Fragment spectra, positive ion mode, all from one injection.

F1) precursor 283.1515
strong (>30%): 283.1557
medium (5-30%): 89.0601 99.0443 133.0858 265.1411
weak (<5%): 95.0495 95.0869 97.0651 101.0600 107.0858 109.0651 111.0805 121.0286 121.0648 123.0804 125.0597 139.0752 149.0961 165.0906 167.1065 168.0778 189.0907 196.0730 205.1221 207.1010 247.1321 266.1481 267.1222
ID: Mass differences fit H2O to 265.1411, 2 H2O to 247.1321. Fragments with one fitting formula: 99.0443 C5H7O2+, 97.0651 C6H9O+, 89.0601 C4H9O2+. Commonly read as 89.0601 (polyethylene glycol unit), though other structures fit. Formula candidates: C13H24NaO5+ (84% of fragment height). It comes off at 124 s.

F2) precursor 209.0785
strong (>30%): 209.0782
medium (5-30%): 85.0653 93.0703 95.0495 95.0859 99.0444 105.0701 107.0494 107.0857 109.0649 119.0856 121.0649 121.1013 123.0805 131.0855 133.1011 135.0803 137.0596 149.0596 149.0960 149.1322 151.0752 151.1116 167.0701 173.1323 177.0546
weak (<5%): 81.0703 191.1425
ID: Ion C9H14NaO4+, likely [M+Na]+ of C9H14O4; structure open. This ion alone may not settle the call. Confidence 0.84. It comes off at 125 s.

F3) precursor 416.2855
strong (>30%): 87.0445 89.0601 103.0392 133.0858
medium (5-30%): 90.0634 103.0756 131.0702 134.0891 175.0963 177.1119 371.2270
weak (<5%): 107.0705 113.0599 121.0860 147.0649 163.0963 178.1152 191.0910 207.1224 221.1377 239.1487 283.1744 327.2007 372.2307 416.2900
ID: Ion C18H42NO9+, likely [M+NH4]+ of C18H38O9; structure open. Class: Organooxygen compounds. Confidence 0.76. It comes off at 125 s.

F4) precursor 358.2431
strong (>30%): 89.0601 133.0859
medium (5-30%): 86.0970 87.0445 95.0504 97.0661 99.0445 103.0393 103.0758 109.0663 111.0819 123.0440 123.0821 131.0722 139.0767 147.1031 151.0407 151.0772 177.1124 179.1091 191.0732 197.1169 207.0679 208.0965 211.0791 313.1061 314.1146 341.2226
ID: Best ion formula, uncertain: C15H36NO8+. This ion alone may not settle the call. Confidence 0.74. It comes off at 127 s.

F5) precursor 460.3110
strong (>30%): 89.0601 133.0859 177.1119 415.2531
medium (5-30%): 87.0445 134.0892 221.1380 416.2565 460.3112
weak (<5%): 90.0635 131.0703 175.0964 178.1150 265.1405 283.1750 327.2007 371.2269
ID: Mass differences fit C2H7N to 415.2531. [M+NH4]+ of C20H42O10; best candidate, uncertain: PEG-10EO, CCOCCOCCOCCOCCOCCOCCOCCOCCOCCO. Class: Organooxygen compounds. Confidence 0.55. It comes off at 128 s.
Candidates for C20H42O10 [M+NH4]+, with the chance of each: PEG-10EO, CCOCCOCCOCCOCCOCCOCCOCCOCCOCCO 55%; other 45%

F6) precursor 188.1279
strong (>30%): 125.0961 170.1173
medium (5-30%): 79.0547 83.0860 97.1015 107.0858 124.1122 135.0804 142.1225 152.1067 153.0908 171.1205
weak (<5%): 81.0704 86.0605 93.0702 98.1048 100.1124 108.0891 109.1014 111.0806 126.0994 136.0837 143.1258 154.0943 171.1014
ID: Mass differences fit H2O to 170.1173, H2O + NH3 to 153.0908, CH2O2 to 142.1225, CH2O2 + H2O to 124.1122. [M+H]+ of C9H17NO3; best candidate, uncertain: 9-amino-9-oxononanoic acid, NC(=O)CCCCCCCC(=O)O. Class: Fatty Acyls. Confidence 0.53. It comes off at 130 s.
Candidates for C9H17NO3 [M+H]+, with the chance of each: 9-amino-9-oxononanoic acid, NC(=O)CCCCCCCC(=O)O 53%; 8-amino-7-oxononanoic acid, CC(N)C(=O)CCCCCC(=O)O 7%; 8-amino-2-methyl-8-oxooctanoic acid, CC(CCCCCC(N)=O)C(=O)O 5%; other 35%

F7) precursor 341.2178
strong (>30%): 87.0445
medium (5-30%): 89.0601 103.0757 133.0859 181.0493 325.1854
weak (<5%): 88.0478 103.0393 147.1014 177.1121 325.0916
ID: Best ion formula, uncertain: C15H33O8+. Confidence 0.51. It comes off at 132 s.
Candidates for C15H32O8 [M+H]+, with the chance of each: COCCOCCOCCOCCOCCOCCOCCO 34%; other 66%

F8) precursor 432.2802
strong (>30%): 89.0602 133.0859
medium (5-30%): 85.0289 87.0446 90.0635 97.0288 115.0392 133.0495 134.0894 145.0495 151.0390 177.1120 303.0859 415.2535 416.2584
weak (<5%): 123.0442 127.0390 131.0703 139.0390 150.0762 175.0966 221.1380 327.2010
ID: Mass differences fit NH3 to 415.2535. Likely Nonaethylene glycol, OCCOCCOCCOCCOCCOCCOCCOCCOCCO (C18H38O10, [M+NH4]+). Class: Organooxygen compounds. Confidence 0.84. It comes off at 134 s.
Candidates for C18H38O10 [M+NH4]+, with the chance of each: Nonaethylene glycol, OCCOCCOCCOCCOCCOCCOCCOCCOCCO 84%; other 16%

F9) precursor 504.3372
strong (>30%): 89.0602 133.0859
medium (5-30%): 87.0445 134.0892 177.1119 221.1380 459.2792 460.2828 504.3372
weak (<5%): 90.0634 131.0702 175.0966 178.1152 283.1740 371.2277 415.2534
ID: Mass differences fit C2H7N to 459.2792. [M+NH4]+ of C22H46O11; best candidate, uncertain: CCOCCOCCOCCOCCOCCOCCOCCOCCOCCOCCO. Class: Organooxygen compounds. Confidence 0.64. It comes off at 135 s.
Candidates for C22H46O11 [M+NH4]+, with the chance of each: CCOCCOCCOCCOCCOCCOCCOCCOCCOCCOCCO 64%; OCCOCCOCCOCCOCCCCOCCOCCOCCOCCOCCO 3%; other 33%

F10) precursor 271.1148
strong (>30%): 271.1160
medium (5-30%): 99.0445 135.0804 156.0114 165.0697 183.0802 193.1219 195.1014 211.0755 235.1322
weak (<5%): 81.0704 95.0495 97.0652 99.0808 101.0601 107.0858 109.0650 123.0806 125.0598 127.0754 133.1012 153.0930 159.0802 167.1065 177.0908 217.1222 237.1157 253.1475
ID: Best ion formula, uncertain: C11H20NaO6+. This spectrum alone may not be enough to confirm it. It comes off at 136 s.

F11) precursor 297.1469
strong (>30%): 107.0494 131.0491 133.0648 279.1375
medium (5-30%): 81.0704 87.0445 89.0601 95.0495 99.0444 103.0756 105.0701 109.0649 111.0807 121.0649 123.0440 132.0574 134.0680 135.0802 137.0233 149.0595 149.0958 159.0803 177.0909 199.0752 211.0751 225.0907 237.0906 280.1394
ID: Mass differences fit H2O to 279.1375. Best ion formula, uncertain: C19H21O3+. A better scan would help confirm this. Confidence 0.84. It comes off at 136 s.
Candidates for C19H20O3 [M+H]+, with the chance of each: acerogenin C, O=C1CCCCc2ccc(O)c(c2)Oc2ccc(cc2)CC1 7%; Acerogenin L, O=C1CCCCc2ccc(cc2)Oc2cc(ccc2O)CC1 4%; other 89%

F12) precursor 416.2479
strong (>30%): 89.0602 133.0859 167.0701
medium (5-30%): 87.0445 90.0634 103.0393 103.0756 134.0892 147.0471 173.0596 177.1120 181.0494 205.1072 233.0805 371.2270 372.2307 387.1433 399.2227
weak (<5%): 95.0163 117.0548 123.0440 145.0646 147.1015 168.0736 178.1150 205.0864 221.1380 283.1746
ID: Mass differences fit CH3NO to 371.2270. Ion C17H38NO10+, likely [M+NH4]+ of C17H34O10; structure open. Confidence 0.78. It comes off at 140 s.
Candidates for C17H34O10 [M+NH4]+, with the chance of each: O=C(O)CCOCCOCCOCCOCCOCCOCCOCCO 17%; O=COCCOCCOCCOCCOCCOCCOCCOCCO (in silico) 8%; other 75%

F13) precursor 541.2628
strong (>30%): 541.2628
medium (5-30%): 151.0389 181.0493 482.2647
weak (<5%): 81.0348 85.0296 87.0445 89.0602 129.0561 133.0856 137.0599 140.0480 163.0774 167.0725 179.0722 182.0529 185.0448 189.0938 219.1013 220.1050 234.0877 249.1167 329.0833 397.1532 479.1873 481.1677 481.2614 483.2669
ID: Fragments with one fitting formula: 89.0602 C4H9O2+, 87.0445 C4H7O2+. Commonly read as 89.0602 (polyethylene glycol unit), though other structures fit. It comes off at 141 s.

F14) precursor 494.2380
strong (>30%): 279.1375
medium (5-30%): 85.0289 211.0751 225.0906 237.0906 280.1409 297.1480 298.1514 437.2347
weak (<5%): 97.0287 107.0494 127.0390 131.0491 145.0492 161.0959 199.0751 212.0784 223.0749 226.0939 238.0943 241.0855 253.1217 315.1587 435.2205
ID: Ion C25H36NO9+, likely [M+NH4]+ of C25H32O9; structure open. It comes off at 142 s.

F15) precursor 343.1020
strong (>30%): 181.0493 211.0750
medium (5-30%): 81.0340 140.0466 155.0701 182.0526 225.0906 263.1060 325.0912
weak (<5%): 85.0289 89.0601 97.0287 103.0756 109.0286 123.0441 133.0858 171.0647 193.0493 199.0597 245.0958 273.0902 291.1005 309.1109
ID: Mass differences fit C6H10O5 to 181.0493. [M+H-H2O]+ of C15H20O10; a weak lead is COc1cc(C(=O)OCC2OC(O)C(O)C(O)C2O)cc(OC)c1O or something close to it. Confidence 0.52. It comes off at 142 s.
Candidates for C15H20O10 [M+H-H2O]+, with the chance of each: COc1cc(C(=O)OCC2OC(O)C(O)C(O)C2O)cc(OC)c1O 38%; Benzoic acid + 1O, 2MeO, O-Hex, COc1cc(C(=O)OC2OC(CO)C(O)C(O)C2O)cc(OC)c1O 6%; other 56%

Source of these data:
Source given for the study: environmental samples
Mass spectrometer: Q Exactive
Study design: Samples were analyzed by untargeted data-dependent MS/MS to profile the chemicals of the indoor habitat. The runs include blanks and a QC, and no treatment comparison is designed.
Run details: material: surface swab; setting: roommates apartment; extract: 50% ethanol swab
Title: MS Human Habitat Group 4
Keywords: Room, floor, furniture, environment
